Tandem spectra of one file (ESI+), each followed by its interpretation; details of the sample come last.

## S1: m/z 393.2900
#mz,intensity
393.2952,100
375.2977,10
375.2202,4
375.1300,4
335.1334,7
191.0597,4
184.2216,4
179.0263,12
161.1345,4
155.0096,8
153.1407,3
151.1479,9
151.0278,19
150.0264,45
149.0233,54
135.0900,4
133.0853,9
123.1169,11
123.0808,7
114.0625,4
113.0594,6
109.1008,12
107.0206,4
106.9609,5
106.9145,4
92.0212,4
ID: By mass alone: 151.1479 C11H19+, 123.1169 C9H15+, 123.0808 C8H11O+, 109.1008 C8H13+. Elutes at 83.9 min.

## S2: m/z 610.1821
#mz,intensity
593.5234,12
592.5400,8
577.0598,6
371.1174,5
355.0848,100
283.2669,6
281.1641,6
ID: Likely siloxane background ion. A better scan would help confirm this. Elutes at 84.0 min.

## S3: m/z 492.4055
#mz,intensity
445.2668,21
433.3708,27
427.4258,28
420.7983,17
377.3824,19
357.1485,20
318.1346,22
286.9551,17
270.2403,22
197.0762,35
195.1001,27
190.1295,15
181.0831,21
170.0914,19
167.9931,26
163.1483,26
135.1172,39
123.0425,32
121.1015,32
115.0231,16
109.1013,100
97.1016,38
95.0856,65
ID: Best ion formula, uncertain: C30H54NO4+. Elutes at 84.0 min.

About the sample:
Organism or sample type: Mus musculus; MERS coronavirus
Instrument: LTQ Orbitrap Velos
Preparation in this study: MPLEx chloroform/methanol extraction of lung homogenate; lipid (organic) phase analysed by LC-MS/MS on an LTQ Orbitrap Velos, positive mode, HSS T3 column.
Study design: Lipidomics of lungs from hDPP4 transgenic mice infected with mouse-adapted icMERS-CoV at two doses, compared with mock-infected controls, sampled on days 2, 4 and 7. The study is part of a multi-omics compendium of host responses to viral infection.
Dose: 5x10^4 pfu
Method: lipidomics LC-MS/MS positive mode, LTQ Orbitrap Velos, HSS T3
Strain: C57BL/6J-hDPP4
Material: lung
Treatment: icMERS-CoV MA1 infection, 5x10^4 pfu
Time: day 7
Project: Mouse lung lipidome response to an icMERS coronavirus MM001
